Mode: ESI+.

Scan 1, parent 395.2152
395.2161:999 <C18H32N2NaO6+ precursor>
331.1562:70
331.1180:65
313.1448:65
285.1125:69
271.1328:62 <C17H19O3+>
243.1383:66 <C16H19O2+>
243.1025:76 <C15H15O3+>
229.1228:58 <C15H17O2+>
217.0792:150 <C6H14N2NaO5+>
215.1072:70 <C14H15O2+>
201.0914:64 <C13H13O2+>
199.1122:62 <C14H15O+>
185.0966:58 <C13H13O+>
173.0961:64 <C12H13O+>
157.1016:64 <C12H13+>
114.0919:66 <C6H12NO+>
74.0972:175 <C4H12N+>
ID: Ion C18H32N2NaO6+, likely [M+Na]+ of C18H32N2O6; structure open. This ion alone may not settle the call. Estimated probability 0.78. Observed at 4.3 min.

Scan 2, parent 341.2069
341.2067:16 <C17H29N2O5+ precursor>
228.1229:24
210.1124:67 <C11H16NO3+>
192.1017:14
182.1175:47 <C10H16NO2+>
132.1019:151 <C6H14NO2+>
126.0550:27
115.0755:13
114.0915:999 <C6H12NO+>
114.0554:95 <C5H8NO2+>
98.0605:13
97.0651:28
96.0812:109 <C6H10N+>
86.0605:27
79.0548:18
69.0705:25
ID: Ion C17H29N2O5+, likely [M+H]+ of C17H28N2O5; structure open. Estimated probability 0.88. Observed at 4.5 min.
Possible structures for C17H28N2O5 [M+H]+ (probability): CC1CC(=O)N(CCCCCC(=O)NCCCCCC(=O)O)C1=O (in silico): 14%; other: 86%

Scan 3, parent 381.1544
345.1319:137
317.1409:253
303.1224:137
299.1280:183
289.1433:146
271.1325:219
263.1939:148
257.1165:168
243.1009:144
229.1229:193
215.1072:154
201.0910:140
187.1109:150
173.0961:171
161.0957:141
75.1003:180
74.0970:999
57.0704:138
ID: Ion C19H25O8+, likely [M+H]+ of C19H24O8; structure open. Observed at 4.5 min.

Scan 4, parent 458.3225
458.3234:42 <C23H44N3O6+ precursor>
440.3123:70 <C23H42N3O5+ (H2O lost)>
385.2329:111
358.2715:39
353.2073:70
341.2437:83 <C18H33N2O4+>
245.1858:85 <C12H25N2O3+>
243.1691:39
228.1596:190 <C12H22NO3+>
227.1757:56 <C12H23N2O2+>
226.1439:317 <C12H20NO3+>
209.1640:36
132.1021:39
130.0862:46 <C6H12NO2+>
114.0916:999 <C6H12NO+>
96.0812:50 <C6H10N+>
74.0971:386 <C4H12N+>
57.0705:37
ID: Tentatively CC(C)(C)OC(=O)NCCCCCC(=O)NCCCCCC(=O)NCCCCCC(=O)O or a related isomer (C23H43N3O6, [M+H]+). Estimated probability 0.51. Observed at 4.2 min.
Possible structures for C23H43N3O6 [M+H]+ (probability): CC(C)(C)OC(=O)NCCCCCC(=O)NCCCCCC(=O)NCCCCCC(=O)O: 10%; other: 90%

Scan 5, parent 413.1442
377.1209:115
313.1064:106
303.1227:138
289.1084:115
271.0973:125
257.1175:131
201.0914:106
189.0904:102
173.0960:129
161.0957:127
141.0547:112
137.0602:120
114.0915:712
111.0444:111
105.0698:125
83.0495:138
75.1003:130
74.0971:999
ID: Ion formula C19H25O10+; adduct and structure open. A better scan would help confirm this. Observed at 3.9 min.

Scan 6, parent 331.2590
285.1491:21
258.1701:121 <C13H24NO4+ (C4H11N lost)>
239.1428:20
239.1074:16
225.1274:18
218.8645:22
211.1116:17
197.0959:15
185.0961:15
183.1169:15
169.1014:15
157.1012:15
146.1174:72 <C7H16NO2+>
114.0916:560 <C6H12NO+>
95.0491:18
74.0970:999 <C4H12N+>
67.0549:27
57.0706:83 <C4H9+>
ID: Tentative composition C17H35N2O4+. Estimated probability 0.52. Observed at 4.3 min.

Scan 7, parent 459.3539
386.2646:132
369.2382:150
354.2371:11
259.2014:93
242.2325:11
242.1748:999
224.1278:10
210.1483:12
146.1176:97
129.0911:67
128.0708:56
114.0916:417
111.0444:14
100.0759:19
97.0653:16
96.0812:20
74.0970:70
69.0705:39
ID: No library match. Ranked ion formulas (unconfirmed): C23H47N4O5+ (score 0.15, explains 74%). Low-mass fragments fit 146.1176 C7H16NO2+, 129.0911 C7H13O2+, 128.0708 C6H10NO2+, 114.0916 C6H12NO+, 74.0970 C4H12N+. Observed at 4.2 min.

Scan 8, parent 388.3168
342.1376:20
315.2281:133 <C16H31N2O4+ (C4H11N lost)>
307.1165:31
303.3315:18
297.2177:38
245.1850:61
229.1625:35
228.1595:139 <C12H22NO3+>
227.1754:35
219.2105:52
184.1337:24
132.1021:52 <C6H14NO2+>
115.0951:45
114.0916:999 <C6H12NO+>
96.0813:21
74.0970:203 <C4H12N+>
69.0703:22
57.0706:31
ID: Tentative composition C20H42N3O4+. Estimated probability 0.61. Observed at 4.2 min.

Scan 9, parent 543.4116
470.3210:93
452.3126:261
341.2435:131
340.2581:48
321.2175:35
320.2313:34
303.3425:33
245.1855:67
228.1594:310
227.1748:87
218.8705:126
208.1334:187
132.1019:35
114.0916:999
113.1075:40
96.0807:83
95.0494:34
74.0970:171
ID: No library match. Formula: undetermined. Low-mass fragments fit 114.0916 C6H12NO+, 96.0807 C6H10N+, 74.0970 C4H12N+. Observed at 4.4 min.

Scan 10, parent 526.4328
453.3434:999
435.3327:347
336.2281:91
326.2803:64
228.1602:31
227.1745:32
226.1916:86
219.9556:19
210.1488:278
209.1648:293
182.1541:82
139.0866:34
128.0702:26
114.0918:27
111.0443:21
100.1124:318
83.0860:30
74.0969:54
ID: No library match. Formula: undetermined. Low-mass fragments fit 100.1124 C6H14N+, 74.0969 C4H12N+. Observed at 4.1 min.

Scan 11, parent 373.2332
373.2321:22 <C18H33N2O6+ precursor>
355.2227:48 <C18H31N2O5+ (H2O lost)>
245.1860:46 <C12H25N2O3+>
228.1593:999 <C12H22NO3+>
223.1443:22
214.1438:246 <C11H20NO3+>
132.1020:154 <C6H14NO2+>
118.0865:31
115.0756:322 <C6H11O2+>
114.0916:760 <C6H12NO+>
111.0443:38
101.0601:42 <C5H9O2+>
100.0761:767 <C5H10NO+>
96.0812:52 <C6H10N+>
83.0497:26
73.0654:22
69.0705:65 <C5H9+>
55.0549:38
ID: Tentatively O=C(O)CCCCCNC(=O)CCCCC(=O)NCCCCCC(=O)O or a related isomer (C18H32N2O6, [M+H]+). Likely class: Carboxylic acids and derivatives. Estimated probability 0.52. Observed at 4.2 min.
Possible structures for C18H32N2O6 [M+H]+ (probability): O=C(O)CCCCCNC(=O)CCCCC(=O)NCCCCCC(=O)O: 8%; O=C(O)CCCCCNC(=O)CCCCCNC(=O)CCCCC(=O)O (in silico): 3%; other: 89%

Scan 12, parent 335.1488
335.1525:541 <C18H23O6+ precursor>
317.1387:727 <C18H21O5+ (H2O lost)>
289.1439:844 <C17H21O4+ (CH2O2 lost)>
271.1324:816
243.1369:640
243.1017:695 <C15H15O3+ (C3H8O3 lost)>
229.1231:717 <C15H17O2+>
215.1069:716 <C14H15O2+>
201.1272:585 <C14H17O+>
201.0918:622 <C13H13O2+>
187.1114:468 <C13H15O+>
173.0967:682 <C12H13O+>
171.1166:513 <C13H15+>
169.1015:446 <C13H13+>
159.1164:559 <C12H15+>
159.0803:545 <C11H11O+>
157.1009:748 <C12H13+>
114.0916:999
ID: Ion formula C18H23O6+; adduct and structure open. Estimated probability 1.00. Observed at 4.4 min.

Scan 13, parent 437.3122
437.3104:200 <C23H41N4O4+ precursor>
373.1251:88
306.2176:80 <C17H28N3O2+>
244.2015:146
241.1217:74
228.1591:150
227.1747:323
226.1914:113 <C12H24N3O+>
194.1174:999 <C11H16NO2+>
193.1342:138 <C11H17N2O+>
176.1070:281 <C11H14NO+>
152.1070:886 <C9H14NO+>
131.1181:128 <C6H15N2O+>
114.0916:999 <C6H12NO+>
110.0604:77 <C6H8NO+>
98.0604:91 <C5H8NO+>
96.0813:165 <C6H10N+>
74.0970:150 <C4H12N+>
ID: Ion C23H41N4O4+, likely [M+H]+ of C23H40N4O4; structure open. Estimated probability 0.72. Observed at 4.3 min.

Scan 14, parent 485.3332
453.3046:41
341.2439:37
340.2594:132
339.2753:30
244.2018:70 <C12H26N3O2+>
228.1593:82 <C12H22NO3+>
227.1753:227 <C12H23N2O2+>
226.1909:47
209.1650:60 <C12H21N2O+>
209.1297:33
131.1180:74 <C6H15N2O+>
129.0548:58 <C6H9O3+>
114.0916:999 <C6H12NO+>
113.1079:29
101.0600:60 <C5H9O2+>
96.0811:84 <C6H10N+>
74.0970:65 <C4H12N+>
69.0704:24
ID: Ion C24H45N4O6+, likely [M+H]+ of C24H44N4O6; structure open. Likely class: Carboxylic acids and derivatives. Estimated probability 0.90. Observed at 4.1 min.

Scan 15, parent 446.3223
373.2326:131
355.2222:328
341.2065:36
259.2025:76 <C13H27N2O3+>
242.1749:988 <C13H24NO3+>
241.1917:26
228.1598:112 <C12H22NO3+>
228.1228:29
210.1126:75 <C11H16NO3+>
146.1175:221 <C7H16NO2+>
129.0912:114 <C7H13O2+>
114.0916:999 <C6H12NO+>
114.0548:21
97.0652:26
96.0812:106 <C6H10N+>
74.0970:273 <C4H12N+>
69.0704:74 <C5H9+>
57.0707:26
ID: Ion C22H44N3O6+, likely [M+NH4]+ of C22H40N2O6; structure open. Likely class: Fatty Acyls. Estimated probability 0.77. Observed at 4.5 min.

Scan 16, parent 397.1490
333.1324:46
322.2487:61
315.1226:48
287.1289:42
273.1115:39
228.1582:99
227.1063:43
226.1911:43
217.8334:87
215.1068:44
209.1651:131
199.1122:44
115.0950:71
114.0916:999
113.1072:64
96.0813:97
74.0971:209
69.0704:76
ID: Tentative composition C19H25O9+. A better scan would help confirm this. Some main peaks are unassigned, so the spectrum may be mixed. Observed at 4.2 min.

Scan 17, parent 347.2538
274.1648:107 <C13H24NO5+ (C4H11N lost)>
242.1385:89
224.1280:27
214.1438:32
143.0704:31
132.1020:36
129.0544:13
115.0756:25
114.0916:999 <C6H12NO+>
111.0443:56 <C6H7O2+>
96.0812:19
74.0970:916 <C4H12N+>
57.0706:84 <C4H9+>
ID: Tentative composition C17H35N2O5+. Estimated probability 0.59. Observed at 4.1 min.

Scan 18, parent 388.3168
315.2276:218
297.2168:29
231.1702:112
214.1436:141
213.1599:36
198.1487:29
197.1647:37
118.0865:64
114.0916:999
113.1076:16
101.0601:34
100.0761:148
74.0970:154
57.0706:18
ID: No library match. Ranked ion formulas (unconfirmed): C20H42N3O4+ (score 0.10, explains 58%). Low-mass fragments fit 118.0865 C5H12NO2+, 114.0916 C6H12NO+, 100.0761 C5H10NO+, 74.0970 C4H12N+. Observed at 4.5 min.

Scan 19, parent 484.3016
484.2986:65 <C24H42N3O7+ precursor>
466.2898:91
356.2537:59
339.2277:651
338.2435:29
243.1698:186
228.1589:169
226.1437:553 <C12H20NO3+>
225.1591:47
221.1452:37
208.1335:29
130.0865:158 <C6H12NO2+>
114.0916:999 <C6H12NO+>
112.0761:144 <C6H10NO+>
96.0809:75 <C6H10N+>
74.0970:519 <C4H12N+>
69.0704:33
57.0705:47 <C4H9+>
ID: Tentative composition C24H42N3O7+. Estimated probability 0.55. Observed at 3.9 min.

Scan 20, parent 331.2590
313.1441:55
285.1493:84
285.1122:64
258.1702:130 <C13H24NO4+ (C4H11N lost)>
257.1169:54
243.1374:48
239.1427:49
239.1078:68
225.1279:54
211.1115:54
197.1321:53
197.0965:58
157.1014:56 <C12H13+>
146.1172:69 <C7H16NO2+>
145.1012:50 <C11H13+>
114.0916:637 <C6H12NO+>
74.0970:999 <C4H12N+>
57.0705:103 <C4H9+>
ID: Tentative composition C17H35N2O4+. Estimated probability 0.52. Observed at 4.4 min.

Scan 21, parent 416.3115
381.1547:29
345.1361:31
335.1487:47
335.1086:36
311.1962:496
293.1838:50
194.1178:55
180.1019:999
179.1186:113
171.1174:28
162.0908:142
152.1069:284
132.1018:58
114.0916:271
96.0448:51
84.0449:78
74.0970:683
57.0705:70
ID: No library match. Formula: undetermined. Low-mass fragments fit 114.0916 C6H12NO+, 96.0448 C5H6NO+, 84.0449 C4H6NO+, 74.0970 C4H12N+. Observed at 4.1 min.

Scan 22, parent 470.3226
452.3105:71
358.2709:25
341.2428:96
340.2590:35
320.2334:21
245.1857:78 <C12H25N2O3+>
228.1593:257 <C12H22NO3+>
227.1755:70 <C12H23N2O2+>
209.1648:33
208.1330:133 <C12H18NO2+>
132.1019:42 <C6H14NO2+>
114.0915:999 <C6H12NO+>
113.1075:29
96.0812:93 <C6H10N+>
95.0495:40 <C6H7O+>
74.0970:175 <C4H12N+>
69.0705:27
67.0549:19
ID: Tentative composition C24H44N3O6+. Estimated probability 0.61. Observed at 4.4 min.

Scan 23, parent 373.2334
327.1239:61
299.1284:46
239.1057:50
228.1595:581 <C12H22NO3+>
211.1110:43
209.1330:49 <C16H17+>
195.1169:48 <C15H15+>
185.0960:47 <C13H13O+>
173.0954:45
159.0804:44 <C11H11O+>
157.1007:43 <C12H13+>
132.1018:50 <C6H14NO2+>
114.0916:999 <C6H12NO+>
111.0440:58 <C6H7O2+>
97.0654:47 <C6H9O+>
96.0813:46 <C6H10N+>
74.0970:170 <C4H12N+>
69.0704:64 <C5H9+>
ID: Ion C18H33N2O6+, likely [M+H]+ of C18H32N2O6; structure open. Estimated probability 0.87. Observed at 3.9 min.
Possible structures for C18H32N2O6 [M+H]+ (probability): O=C(O)CCCCCNC(=O)CCCCC(=O)NCCCCCC(=O)O: 10%; other: 90%

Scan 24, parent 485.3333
467.3188:150
440.3115:63
385.2801:91
372.2853:48
368.2540:70
322.2468:57
272.1970:84 <C13H26N3O3+>
255.1705:102 <C13H23N2O3+>
242.1748:61
228.1592:111
227.1754:121 <C12H23N2O2+>
209.1652:151 <C12H21N2O+>
137.0605:48 <C8H9O2+>
114.0916:999 <C6H12NO+>
113.1079:51 <C6H13N2+>
96.0814:196 <C6H10N+>
74.0971:348 <C4H12N+>
69.0705:64 <C5H9+>
ID: Ion C24H45N4O6+, likely [M+H]+ of C24H44N4O6; structure open. A better scan would help confirm this. Estimated probability 0.91. Observed at 4.0 min.

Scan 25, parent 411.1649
347.1481:192
329.1391:154 <C19H21O5+ (CH6O4 lost)>
287.1282:184 <C17H19O4+>
283.1317:138
269.1154:126
255.1018:133
241.1213:165
218.0738:264 <C16H10O+•>
175.0753:140 <C11H11O2+>
173.0961:144 <C12H13O+>
159.1165:142 <C12H15+>
121.0650:145 <C8H9O+>
114.0918:331
97.0651:145 <C6H9O+>
95.0493:138 <C6H7O+>
83.0497:147 <C5H7O+>
74.0970:999
57.0706:150 <C4H9+>
ID: Tentative composition C20H27O9+. Estimated probability 0.57. Observed at 4.4 min.

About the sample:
Source given for the study: environmental samples
Mass spectrometer: Q Exactive
This injection: method: LC-MS/MS positive mode, Q Exactive; setting: CTD cast seawater; material: seawater dissolved organic matter (PPL extract)
Dataset: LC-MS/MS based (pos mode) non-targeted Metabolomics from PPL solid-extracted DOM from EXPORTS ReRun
Keywords: dom, EXPORTS, Marine Metabolomics
